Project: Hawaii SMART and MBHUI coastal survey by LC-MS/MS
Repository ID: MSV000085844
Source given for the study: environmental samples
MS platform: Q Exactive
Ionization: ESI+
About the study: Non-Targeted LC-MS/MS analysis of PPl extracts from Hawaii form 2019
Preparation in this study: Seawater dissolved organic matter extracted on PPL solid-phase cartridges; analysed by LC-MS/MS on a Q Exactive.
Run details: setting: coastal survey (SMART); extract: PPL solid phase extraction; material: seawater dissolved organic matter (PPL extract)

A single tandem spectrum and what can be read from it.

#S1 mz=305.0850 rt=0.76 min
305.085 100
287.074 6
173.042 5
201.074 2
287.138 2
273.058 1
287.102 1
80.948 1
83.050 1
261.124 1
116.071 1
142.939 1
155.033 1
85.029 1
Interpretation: Low-mass fragments fit 116.071 C5H10NO2+, 85.029 C4H5O2+, 83.050 C5H7O+. No confident formula. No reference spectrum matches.
